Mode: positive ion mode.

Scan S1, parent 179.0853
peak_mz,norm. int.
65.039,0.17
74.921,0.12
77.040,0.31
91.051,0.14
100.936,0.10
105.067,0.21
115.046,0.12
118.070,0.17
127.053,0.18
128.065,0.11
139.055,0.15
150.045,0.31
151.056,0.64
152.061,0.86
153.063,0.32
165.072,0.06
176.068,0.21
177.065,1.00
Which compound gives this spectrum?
Composition C14H11+; not identified further. Elutes at 1.6 min.

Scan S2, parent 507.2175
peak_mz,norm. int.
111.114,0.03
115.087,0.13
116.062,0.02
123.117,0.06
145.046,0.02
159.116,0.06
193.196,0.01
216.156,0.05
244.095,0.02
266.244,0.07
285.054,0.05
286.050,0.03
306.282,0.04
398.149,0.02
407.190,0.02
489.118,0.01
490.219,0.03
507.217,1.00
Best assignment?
Fragments with one fitting formula: 123.117 C9H15+, 115.087 C5H11N2O+. Elutes at 1.7 min.

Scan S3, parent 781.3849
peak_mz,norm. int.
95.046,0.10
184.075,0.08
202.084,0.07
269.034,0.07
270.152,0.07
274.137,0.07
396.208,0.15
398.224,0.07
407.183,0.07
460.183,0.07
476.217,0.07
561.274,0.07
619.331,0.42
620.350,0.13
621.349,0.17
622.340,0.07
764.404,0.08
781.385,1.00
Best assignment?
Best ion formula, uncertain: C36H61O18+. Another ion of the same compound would help confirm this. Elutes at 1.7 min.
Assigned peaks: m/z 407.183 C25H27O5+; m/z 561.274 C23H45O15+; m/z 619.331 C30H51O13+; m/z 621.349 C30H53O13+; m/z 781.385 precursor

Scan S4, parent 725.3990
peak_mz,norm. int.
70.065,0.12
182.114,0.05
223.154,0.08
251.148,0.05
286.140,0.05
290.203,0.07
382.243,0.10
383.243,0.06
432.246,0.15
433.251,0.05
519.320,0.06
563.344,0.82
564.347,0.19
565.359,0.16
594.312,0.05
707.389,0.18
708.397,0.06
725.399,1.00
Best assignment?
Formula candidates: C40H57N2O10+ (96% of fragment height). Mass differences fit H2O to 707.389, C6H10O5 to 563.344. Fragments with one fitting formula: 70.065 C4H8N+. Elutes at 1.8 min.

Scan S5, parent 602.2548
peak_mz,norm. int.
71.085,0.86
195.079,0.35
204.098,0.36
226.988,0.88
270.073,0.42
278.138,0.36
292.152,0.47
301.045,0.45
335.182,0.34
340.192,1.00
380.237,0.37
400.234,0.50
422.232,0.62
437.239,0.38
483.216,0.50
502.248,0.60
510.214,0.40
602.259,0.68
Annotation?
Formula candidates: C24H45NO14P+ (100% of fragment height). Fragments with one fitting formula: 71.085 C5H11+. Elutes at 1.8 min.

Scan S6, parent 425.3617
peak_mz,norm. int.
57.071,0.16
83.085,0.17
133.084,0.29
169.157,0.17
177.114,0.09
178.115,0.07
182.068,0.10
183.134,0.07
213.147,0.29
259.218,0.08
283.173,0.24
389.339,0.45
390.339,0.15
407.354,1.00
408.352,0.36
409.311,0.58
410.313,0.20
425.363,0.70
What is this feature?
Best ion formula, uncertain: C26H49O4+. Elutes at 2.2 min.
Assigned peaks: m/z 57.071 C4H9+; m/z 83.085 C6H11+; m/z 169.157 C11H21O+; m/z 213.147 C12H21O3+; m/z 389.339 C26H45O2+; m/z 407.354 C26H47O3+; m/z 425.363 precursor

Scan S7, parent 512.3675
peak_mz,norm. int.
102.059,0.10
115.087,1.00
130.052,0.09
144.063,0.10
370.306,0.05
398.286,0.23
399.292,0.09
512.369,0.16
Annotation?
Likely formula C27H49N3O6 ([M+H]+, ion C27H50N3O6+). Likely class: Carboxylic acids and derivatives. This scan alone may not settle the call. Elutes at 2.3 min.
Assigned peaks: m/z 115.087 C5H11N2O+; m/z 398.286 C22H40NO5+; m/z 512.369 precursor
Ranked candidates for C27H49N3O6 [M+H]+: CCCCCCC=CCCCCCCCCC(=O)NC(CCC(=O)O)C(=O)NC(CCCN)C(=O)O (in silico) (16%); other (84%)

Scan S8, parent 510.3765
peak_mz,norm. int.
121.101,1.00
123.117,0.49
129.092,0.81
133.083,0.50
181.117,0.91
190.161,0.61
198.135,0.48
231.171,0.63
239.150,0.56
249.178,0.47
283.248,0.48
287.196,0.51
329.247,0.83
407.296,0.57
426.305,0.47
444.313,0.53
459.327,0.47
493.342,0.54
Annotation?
Fragments with one fitting formula: 123.117 C9H15+. Elutes at 2.6 min.

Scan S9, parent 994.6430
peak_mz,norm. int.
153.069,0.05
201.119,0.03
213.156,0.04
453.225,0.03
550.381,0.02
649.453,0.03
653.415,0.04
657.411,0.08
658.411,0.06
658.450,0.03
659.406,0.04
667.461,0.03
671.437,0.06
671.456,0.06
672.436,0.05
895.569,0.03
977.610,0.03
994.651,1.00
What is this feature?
Best ion formula, uncertain: C50H88N7O13+. This scan alone may not settle the call. Elutes at 2.7 min.
Assigned peaks: m/z 153.069 C12H9+; m/z 977.610 C50H85N6O13+; m/z 994.651 precursor
Ranked candidates for C50H87N7O13 [M+H]+: CCCCCCCCCC1CC(=O)NC(CCC(=O)O)C(=O)NC(CC(C)C)C(=O)NC(CC(C)C)C(=O)NC(C(C)C)C(=O)NC(CC(=O)O)C(=O)NC(CC(C)C)C(=O)NC(CC(C)C)C(=O)O1 (13%); Lipopeptide NO, CC(C)CCCCCCC1CC(=O)NC(CCC(=O)O)C(=O)NC(CC(C)C)C(=O)NC(CC(C)C)C(=O)NC(C(C)C)C(=O)NC(CC(=O)O)C(=O)NC(CC(C)C)C(=O)NC(CC(C)C)C(=O)O1 (8%); other (79%)

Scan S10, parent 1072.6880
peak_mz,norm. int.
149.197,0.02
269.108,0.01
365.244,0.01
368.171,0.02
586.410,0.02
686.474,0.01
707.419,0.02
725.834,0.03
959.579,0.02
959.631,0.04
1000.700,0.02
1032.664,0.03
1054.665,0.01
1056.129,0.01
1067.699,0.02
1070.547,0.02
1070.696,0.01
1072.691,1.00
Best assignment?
Tentatively Surfactin D, CC(C)CCCCCCCCCCC1CC(=O)NC(CCC(=O)O)C(=O)NC(CC(C)C)C(=O)NC(CC(C)C)C(=O)NC(C(C)C)C(=O)NC(CC(=O)O)C(=O)NC(CC(C)C)C(=O)NC(CC(C)C)C(=O)O1 or a related isomer (C54H95N7O13, [M+Na]+). This scan alone may not settle the call. Elutes at 3.0 min.
Assigned peaks: m/z 1054.665 C54H93N7NaO12+; m/z 1072.691 precursor
Ranked candidates for C54H95N7O13 [M+Na]+: Surfactin D, CC(C)CCCCCCCCCCC1CC(=O)NC(CCC(=O)O)C(=O)NC(CC(C)C)C(=O)NC(CC(C)C)C(=O)NC(C(C)C)C(=O)NC(CC(=O)O)C(=O)NC(CC(C)C)C(=O)NC(CC(C)C)C(=O)O1 (13%); other (87%)

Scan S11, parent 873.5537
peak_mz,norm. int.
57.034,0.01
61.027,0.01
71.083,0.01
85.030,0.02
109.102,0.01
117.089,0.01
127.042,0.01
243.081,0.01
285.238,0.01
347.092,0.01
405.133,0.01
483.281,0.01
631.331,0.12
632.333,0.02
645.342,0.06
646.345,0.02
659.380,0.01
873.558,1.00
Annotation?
Fragments with one fitting formula: 109.102 C8H13+, 61.027 C2H5O2+, 57.034 C3H5O+. Elutes at 3.0 min.

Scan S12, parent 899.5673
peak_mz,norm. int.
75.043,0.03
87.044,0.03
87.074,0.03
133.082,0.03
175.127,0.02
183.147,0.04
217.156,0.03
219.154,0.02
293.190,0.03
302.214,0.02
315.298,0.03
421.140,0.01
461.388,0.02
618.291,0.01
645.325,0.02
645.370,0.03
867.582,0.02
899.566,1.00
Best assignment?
Fragments with one fitting formula: 87.044 C4H7O2+, 75.043 C3H7O2+. Elutes at 3.1 min.

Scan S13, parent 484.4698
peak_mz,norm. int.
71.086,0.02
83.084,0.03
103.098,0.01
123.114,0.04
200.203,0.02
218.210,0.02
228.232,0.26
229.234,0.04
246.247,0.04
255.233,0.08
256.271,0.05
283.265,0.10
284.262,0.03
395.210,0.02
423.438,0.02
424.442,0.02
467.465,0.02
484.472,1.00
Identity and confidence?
Fragments with one fitting formula: 103.098 C3H11N4+, 83.084 C6H11+, 71.086 C5H11+. Elutes at 3.9 min.

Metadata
Source: Antarctic bacteria
MS platform: Agilent QTOF
This injection: medium: SCA; treatment: sodium nitroprusside (SNP)
Dataset: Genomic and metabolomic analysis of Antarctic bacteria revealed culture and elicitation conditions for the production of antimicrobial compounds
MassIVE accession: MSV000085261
